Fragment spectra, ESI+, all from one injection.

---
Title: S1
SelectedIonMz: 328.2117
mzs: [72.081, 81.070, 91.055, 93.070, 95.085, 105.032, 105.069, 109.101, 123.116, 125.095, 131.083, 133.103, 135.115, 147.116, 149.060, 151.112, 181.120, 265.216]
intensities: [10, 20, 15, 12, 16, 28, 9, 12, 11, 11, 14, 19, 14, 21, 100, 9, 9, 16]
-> Tentative composition C17H30NO5+. A better scan would help confirm this. RT 5.6 min.
Peak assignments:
m/z 72.081 C4H10N+
m/z 81.070 C6H9+
m/z 91.055 C7H7+
m/z 93.070 C7H9+
m/z 95.085 C7H11+
m/z 105.032 C7H5O+
m/z 105.069 C8H9+
m/z 109.101 C8H13+
m/z 123.116 C9H15+
m/z 125.095 C8H13O+
m/z 133.103 C10H13+
m/z 147.116 C11H15+
m/z 149.060 C9H9O2+
m/z 151.112 C10H15O+

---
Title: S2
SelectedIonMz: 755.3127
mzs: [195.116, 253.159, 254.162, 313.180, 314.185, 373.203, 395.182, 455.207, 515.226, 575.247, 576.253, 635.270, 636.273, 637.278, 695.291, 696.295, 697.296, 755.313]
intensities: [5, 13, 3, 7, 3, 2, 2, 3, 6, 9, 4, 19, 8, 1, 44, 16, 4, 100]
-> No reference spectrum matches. No formula scored well. Precursor loses C2H4O2 to 695.291, C6H12O6 to 575.247. RT 5.5 min.

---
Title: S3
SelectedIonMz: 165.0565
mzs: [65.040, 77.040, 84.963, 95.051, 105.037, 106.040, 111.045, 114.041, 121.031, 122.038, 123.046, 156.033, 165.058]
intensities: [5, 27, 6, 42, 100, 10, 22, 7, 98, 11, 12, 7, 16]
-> The ion is C9H9O3+. RT 5.3 min.
Peak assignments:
m/z 65.040 C5H5+
m/z 77.040 C6H5+
m/z 95.051 C6H7O+
m/z 111.045 C6H7O2+
m/z 121.031 C7H5O2+
m/z 123.046 C7H7O2+

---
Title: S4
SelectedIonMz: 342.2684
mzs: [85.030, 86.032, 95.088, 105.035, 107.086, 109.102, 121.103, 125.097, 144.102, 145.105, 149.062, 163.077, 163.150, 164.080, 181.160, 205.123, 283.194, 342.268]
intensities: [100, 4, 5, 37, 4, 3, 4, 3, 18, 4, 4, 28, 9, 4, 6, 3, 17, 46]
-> A weak lead: CAR 12:1, C19H36NO4, [M]+. RT 5.3 min.
Peak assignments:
m/z 85.030 C4H5O2+
m/z 95.088 C7H11+
m/z 105.035 C7H5O+
m/z 144.102 C7H14NO2+
m/z 163.077 C10H11O2+
m/z 163.150 C12H19+
m/z 181.160 C12H21O+
m/z 283.194 C16H27O4+
m/z 342.268 precursor

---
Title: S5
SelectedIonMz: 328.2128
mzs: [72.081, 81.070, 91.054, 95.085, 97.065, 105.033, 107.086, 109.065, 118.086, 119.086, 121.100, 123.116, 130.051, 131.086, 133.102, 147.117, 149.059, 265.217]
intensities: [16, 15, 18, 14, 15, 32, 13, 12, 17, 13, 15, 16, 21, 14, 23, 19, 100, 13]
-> The ion is C17H30NO5+. A better scan would help confirm this. RT 5.5 min.
Peak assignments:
m/z 72.081 C4H10N+
m/z 81.070 C6H9+
m/z 91.054 C7H7+
m/z 95.085 C7H11+
m/z 97.065 C6H9O+
m/z 105.033 C7H5O+
m/z 107.086 C8H11+
m/z 109.065 C7H9O+
m/z 118.086 C5H12NO2+
m/z 119.086 C9H11+
m/z 121.100 C9H13+
m/z 123.116 C9H15+
m/z 130.051 C5H8NO3+
m/z 131.086 C10H11+
m/z 133.102 C10H13+
m/z 147.117 C11H15+
m/z 149.059 C9H9O2+

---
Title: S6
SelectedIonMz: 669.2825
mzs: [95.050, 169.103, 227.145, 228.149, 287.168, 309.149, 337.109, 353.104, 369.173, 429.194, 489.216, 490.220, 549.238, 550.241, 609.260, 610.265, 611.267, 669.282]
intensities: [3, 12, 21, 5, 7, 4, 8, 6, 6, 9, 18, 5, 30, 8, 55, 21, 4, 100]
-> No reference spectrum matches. Ranked ion formulas (unconfirmed): C32H45O15+, score 0.09. Precursor loses C2H4O2 to 609.260, C6H12O6 to 489.216. RT 5.3 min.

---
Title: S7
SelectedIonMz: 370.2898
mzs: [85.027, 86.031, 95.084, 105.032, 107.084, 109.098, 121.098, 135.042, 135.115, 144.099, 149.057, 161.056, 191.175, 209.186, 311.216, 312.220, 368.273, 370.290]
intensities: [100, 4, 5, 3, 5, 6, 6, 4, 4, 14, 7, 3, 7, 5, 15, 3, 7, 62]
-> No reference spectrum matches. Ranked ion formulas (unconfirmed): C20H40N3OS+, score 0.14. Precursor loses C3H9N to 311.216. RT 6.0 min.

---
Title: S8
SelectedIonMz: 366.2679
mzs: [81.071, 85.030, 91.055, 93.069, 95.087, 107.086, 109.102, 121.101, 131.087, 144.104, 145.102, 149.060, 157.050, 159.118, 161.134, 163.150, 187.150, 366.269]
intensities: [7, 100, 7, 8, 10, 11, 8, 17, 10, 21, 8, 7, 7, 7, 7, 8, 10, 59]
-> A weak lead: CAR 14:3, C21H35NO4, [M+H]+. RT 5.3 min.
Peak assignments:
m/z 81.071 C6H9+
m/z 85.030 C4H5O2+
m/z 91.055 C7H7+
m/z 93.069 C7H9+
m/z 95.087 C7H11+
m/z 107.086 C8H11+
m/z 109.102 C8H13+
m/z 121.101 C9H13+
m/z 131.087 C10H11+
m/z 144.104 C7H14NO2+
m/z 145.102 C11H13+
m/z 149.060 C9H9O2+
m/z 157.050 C7H9O4+
m/z 159.118 C12H15+
m/z 161.134 C12H17+
m/z 163.150 C12H19+
m/z 187.150 C14H19+
m/z 366.269 precursor

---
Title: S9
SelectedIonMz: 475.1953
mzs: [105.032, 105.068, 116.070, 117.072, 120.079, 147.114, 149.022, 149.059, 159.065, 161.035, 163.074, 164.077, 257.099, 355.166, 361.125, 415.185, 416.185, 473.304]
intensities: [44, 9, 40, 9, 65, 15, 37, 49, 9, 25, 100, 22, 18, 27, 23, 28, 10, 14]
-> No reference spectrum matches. No formula scored well. Fragments with one fitting formula: 116.070 C5H10NO2+. RT 5.7 min.

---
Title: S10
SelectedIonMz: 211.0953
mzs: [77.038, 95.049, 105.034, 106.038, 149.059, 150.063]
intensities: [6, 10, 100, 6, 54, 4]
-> [M+H]+ of C11H14O4, probably 2-(2-Hydroxyethoxy)ethyl benzoate, O=C(OCCOCCO)c1ccccc1. Likely class: Benzene and substituted derivatives. RT 5.6 min.
Possible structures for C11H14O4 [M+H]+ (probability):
2-(2-Hydroxyethoxy)ethyl benzoate, O=C(OCCOCCO)c1ccccc1: 75%
none of these: 25%
Peak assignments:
m/z 77.038 C6H5+ phenyl
m/z 95.049 C6H7O+
m/z 105.034 C7H5O+ benzoyl
m/z 149.059 C9H9O2+ (*CCOC(=O)c1ccccc1)

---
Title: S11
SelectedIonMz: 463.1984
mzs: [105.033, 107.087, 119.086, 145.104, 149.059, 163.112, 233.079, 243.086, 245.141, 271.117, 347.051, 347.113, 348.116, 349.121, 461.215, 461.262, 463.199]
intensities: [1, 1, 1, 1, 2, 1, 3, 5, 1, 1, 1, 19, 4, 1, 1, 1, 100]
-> Tentative composition C22H32NaO9+. A better scan would help confirm this. RT 5.4 min.
Peak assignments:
m/z 233.079 C11H14NaO4+
m/z 347.113 C16H20NaO7+
m/z 463.199 precursor

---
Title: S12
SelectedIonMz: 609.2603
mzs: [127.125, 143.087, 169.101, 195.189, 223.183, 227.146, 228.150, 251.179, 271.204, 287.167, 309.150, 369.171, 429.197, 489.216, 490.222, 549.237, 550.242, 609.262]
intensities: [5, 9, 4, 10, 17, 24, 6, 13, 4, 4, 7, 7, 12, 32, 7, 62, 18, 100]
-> C28H42NaO13+; most likely C28H42O13 as [M+Na]+. No structure assigned. A better scan would help confirm this. RT 5.3 min.
Peak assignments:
m/z 143.087 C11H11+
m/z 227.146 C16H19O+
m/z 287.167 C18H23O3+
m/z 369.171 C20H26NaO5+
m/z 429.197 C17H33O12+

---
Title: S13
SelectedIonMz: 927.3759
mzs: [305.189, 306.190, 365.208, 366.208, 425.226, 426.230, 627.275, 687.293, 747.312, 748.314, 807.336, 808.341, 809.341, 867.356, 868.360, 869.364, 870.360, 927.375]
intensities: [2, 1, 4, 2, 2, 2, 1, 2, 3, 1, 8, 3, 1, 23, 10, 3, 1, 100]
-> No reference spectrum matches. No formula scored well. Precursor loses C2H4O2 to 867.356, C6H12O6 to 747.312. RT 5.8 min.

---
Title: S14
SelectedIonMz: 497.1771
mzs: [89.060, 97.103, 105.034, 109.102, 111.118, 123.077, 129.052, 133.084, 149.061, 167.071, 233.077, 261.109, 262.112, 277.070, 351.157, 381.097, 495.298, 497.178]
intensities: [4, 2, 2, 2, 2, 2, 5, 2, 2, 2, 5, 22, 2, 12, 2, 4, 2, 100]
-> C25H30NaO9+; most likely C25H30O9 as [M+Na]+. No structure assigned. Likely class: Benzene and substituted derivatives. A better scan would help confirm this. RT 5.6 min.
Peak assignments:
m/z 89.060 C4H9O2+
m/z 97.103 C7H13+
m/z 105.034 C7H5O+
m/z 109.102 C8H13+
m/z 111.118 C8H15+
m/z 123.077 C6H12NaO+
m/z 129.052 C4H10NaO3+
m/z 149.061 C9H9O2+
m/z 233.077 C11H14NaO4+
m/z 261.109 C13H18NaO4+
m/z 381.097 C19H18NaO7+
m/z 497.178 precursor

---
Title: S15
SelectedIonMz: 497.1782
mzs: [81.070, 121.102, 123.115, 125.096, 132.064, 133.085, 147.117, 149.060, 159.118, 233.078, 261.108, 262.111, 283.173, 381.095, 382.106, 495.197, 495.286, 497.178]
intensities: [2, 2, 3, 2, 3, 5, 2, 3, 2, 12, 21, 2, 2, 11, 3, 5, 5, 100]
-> C25H30NaO9+; most likely C25H30O9 as [M+Na]+. No structure assigned. Likely class: Benzene and substituted derivatives. A better scan would help confirm this. RT 5.6 min.
Peak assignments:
m/z 81.070 C6H9+
m/z 121.102 C9H13+
m/z 133.085 C6H13O3+
m/z 147.117 C11H15+
m/z 159.118 C12H15+
m/z 233.078 C11H14NaO4+
m/z 381.095 C19H18NaO7+
m/z 497.178 precursor

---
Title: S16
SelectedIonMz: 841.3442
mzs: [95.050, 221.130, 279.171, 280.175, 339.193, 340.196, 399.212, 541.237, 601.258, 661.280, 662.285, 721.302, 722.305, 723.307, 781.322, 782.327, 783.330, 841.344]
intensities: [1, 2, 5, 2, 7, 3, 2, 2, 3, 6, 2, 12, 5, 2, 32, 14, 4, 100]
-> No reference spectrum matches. No formula scored well. Precursor loses C2H4O2 to 781.322, C6H12O6 to 661.280. RT 5.7 min.

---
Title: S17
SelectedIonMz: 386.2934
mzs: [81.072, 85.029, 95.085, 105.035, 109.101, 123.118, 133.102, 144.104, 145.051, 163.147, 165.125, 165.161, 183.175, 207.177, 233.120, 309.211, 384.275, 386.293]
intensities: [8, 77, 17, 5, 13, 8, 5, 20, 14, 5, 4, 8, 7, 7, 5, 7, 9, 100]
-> C21H40NO5+; most likely C21H39NO5 as [M+H]+. No structure assigned. RT 5.4 min.
Peak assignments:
m/z 85.029 C4H5O2+
m/z 95.085 C7H11+
m/z 105.035 C7H5O+
m/z 109.101 C8H13+
m/z 123.118 C9H15+
m/z 133.102 C10H13+
m/z 144.104 C7H14NO2+
m/z 145.051 C6H9O4+
m/z 183.175 C12H23O+
m/z 207.177 C14H23O+
m/z 309.211 C18H29O4+
m/z 386.293 precursor

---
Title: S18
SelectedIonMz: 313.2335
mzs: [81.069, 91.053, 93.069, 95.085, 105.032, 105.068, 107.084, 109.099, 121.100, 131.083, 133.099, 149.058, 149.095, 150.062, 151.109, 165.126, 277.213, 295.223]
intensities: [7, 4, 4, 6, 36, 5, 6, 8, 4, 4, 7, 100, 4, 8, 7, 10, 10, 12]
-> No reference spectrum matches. No formula scored well. Precursor loses H2O to 295.223, 2 H2O to 277.213. RT 5.8 min.

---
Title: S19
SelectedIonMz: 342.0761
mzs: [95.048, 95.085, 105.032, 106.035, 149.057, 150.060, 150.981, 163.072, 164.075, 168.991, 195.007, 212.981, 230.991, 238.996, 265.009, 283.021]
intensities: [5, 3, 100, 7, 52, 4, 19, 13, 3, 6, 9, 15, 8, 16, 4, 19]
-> Likely calcium adduct ion: CaC17H19N2OCl+. RT 6.0 min.

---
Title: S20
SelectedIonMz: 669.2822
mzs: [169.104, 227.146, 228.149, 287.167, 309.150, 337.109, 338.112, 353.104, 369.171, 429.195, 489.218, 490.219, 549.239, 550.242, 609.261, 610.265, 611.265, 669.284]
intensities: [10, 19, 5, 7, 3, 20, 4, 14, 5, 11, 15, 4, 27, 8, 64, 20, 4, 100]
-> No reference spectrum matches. No formula scored well. Precursor loses C2H4O2 to 609.261, C6H12O6 to 489.218. RT 5.3 min.

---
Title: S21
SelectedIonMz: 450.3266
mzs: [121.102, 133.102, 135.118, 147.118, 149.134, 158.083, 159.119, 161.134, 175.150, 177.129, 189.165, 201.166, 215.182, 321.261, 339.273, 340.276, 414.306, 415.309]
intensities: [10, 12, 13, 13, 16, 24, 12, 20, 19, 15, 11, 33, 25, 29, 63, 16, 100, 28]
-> [M+H]+ of C26H43NO5, probably Glycoursodeoxycholic acid, CC(CCC(=O)NCC(=O)O)C1CCC2C3C(O)CC4CC(O)CCC4(C)C3CCC12C. Likely class: Steroids and steroid derivatives. RT 5.3 min.
Possible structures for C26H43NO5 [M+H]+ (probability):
Glycoursodeoxycholic acid, CC(CCC(=O)NCC(=O)O)C1CCC2C3C(O)CC4CC(O)CCC4(C)C3CCC12C: 84%
glycodeoxycholic acid, CC(CCC(=O)NCC(=O)O)C1CCC2C3CCC4CC(O)CCC4(C)C3CC(O)C12C: 3%
none of these: 13%
Peak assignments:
m/z 121.102 C9H13+
m/z 133.102 C10H13+
m/z 135.118 C10H15+
m/z 147.118 C11H15+
m/z 149.134 C11H17+
m/z 158.083 C7H12NO3+ (*C(C)CCC(=O)NCC(=O)O)
m/z 159.119 C12H15+
m/z 161.134 C12H17+
m/z 175.150 C13H19+
m/z 177.129 C12H17O+
m/z 189.165 C14H21+
m/z 201.166 C15H21+
m/z 215.182 C16H23+
m/z 339.273 C24H35O+
m/z 414.306 C26H40NO3+

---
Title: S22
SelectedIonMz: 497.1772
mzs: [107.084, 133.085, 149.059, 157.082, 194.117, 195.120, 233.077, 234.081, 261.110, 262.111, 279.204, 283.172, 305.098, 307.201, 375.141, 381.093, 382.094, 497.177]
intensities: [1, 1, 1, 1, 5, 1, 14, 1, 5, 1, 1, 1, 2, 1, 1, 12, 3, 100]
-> C25H30NaO9+; most likely C25H30O9 as [M+Na]+. No structure assigned. Likely class: Benzene and substituted derivatives. RT 5.6 min.
Peak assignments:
m/z 133.085 C6H13O3+
m/z 157.082 C6H14NaO3+
m/z 233.077 C11H14NaO4+
m/z 261.110 C13H18NaO4+
m/z 283.172 C19H23O2+
m/z 305.098 C14H18NaO6+
m/z 375.141 C18H24NaO7+
m/z 381.093 C19H18NaO7+
m/z 497.177 precursor

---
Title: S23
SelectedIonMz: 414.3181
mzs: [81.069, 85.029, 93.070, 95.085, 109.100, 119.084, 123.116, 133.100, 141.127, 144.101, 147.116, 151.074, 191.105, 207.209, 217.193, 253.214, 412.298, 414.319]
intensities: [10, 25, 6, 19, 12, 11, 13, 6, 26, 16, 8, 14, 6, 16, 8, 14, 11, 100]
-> Tentative composition C23H44NO5+. A better scan would help confirm this. RT 5.7 min.
Peak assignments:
m/z 81.069 C6H9+
m/z 85.029 C4H5O2+
m/z 93.070 C7H9+
m/z 95.085 C7H11+
m/z 109.100 C8H13+
m/z 123.116 C9H15+
m/z 141.127 C9H17O+
m/z 144.101 C7H14NO2+
m/z 147.116 C11H15+
m/z 414.319 precursor

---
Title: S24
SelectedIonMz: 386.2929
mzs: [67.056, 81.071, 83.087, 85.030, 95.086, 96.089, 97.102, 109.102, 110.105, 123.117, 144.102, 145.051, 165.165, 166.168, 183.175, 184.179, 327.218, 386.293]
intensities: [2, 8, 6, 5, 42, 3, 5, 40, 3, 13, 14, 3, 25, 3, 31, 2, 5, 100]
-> C21H40NO5+; most likely C21H39NO5 as [M+H]+. No structure assigned. RT 5.4 min.
Peak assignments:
m/z 67.056 C5H7+
m/z 81.071 C6H9+
m/z 83.087 C6H11+
m/z 85.030 C4H5O2+
m/z 95.086 C7H11+
m/z 97.102 C7H13+
m/z 109.102 C8H13+
m/z 123.117 C9H15+
m/z 144.102 C7H14NO2+
m/z 145.051 C6H9O4+
m/z 165.165 C12H21+
m/z 183.175 C12H23O+
m/z 327.218 C18H31O5+
m/z 386.293 precursor

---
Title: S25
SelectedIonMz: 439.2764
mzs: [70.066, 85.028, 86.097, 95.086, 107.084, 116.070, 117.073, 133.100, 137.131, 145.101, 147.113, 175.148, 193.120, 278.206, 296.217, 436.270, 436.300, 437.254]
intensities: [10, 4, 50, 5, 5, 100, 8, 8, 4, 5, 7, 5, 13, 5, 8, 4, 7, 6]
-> Tentative composition C23H39N2O6+. RT 5.7 min.
Possible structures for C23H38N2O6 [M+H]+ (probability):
CCC(C)C(NC(=O)CC1CCC(=O)C1CCCCCO)C(=O)N1CCCC1C(=O)O (in silico): 17%
none of these: 83%
Peak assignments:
m/z 70.066 C4H8N+
m/z 86.097 C5H12N+
m/z 95.086 C7H11+
m/z 107.084 C8H11+
m/z 116.070 C5H10NO2+
m/z 145.101 C11H13+
m/z 147.113 C6H15N2O2+
m/z 175.148 C13H19+
m/z 193.120 C7H17N2O4+

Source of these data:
Sample origin: Homo sapiens
Instrument: maXis
Preparation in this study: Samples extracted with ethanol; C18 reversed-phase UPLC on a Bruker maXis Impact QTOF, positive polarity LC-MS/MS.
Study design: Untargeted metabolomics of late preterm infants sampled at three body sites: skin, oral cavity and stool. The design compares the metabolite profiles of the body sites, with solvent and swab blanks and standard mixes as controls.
Clinical group: healthy late preterm infant
Method: C18 RP-UPLC maXis Impact positive mode
Material: feces
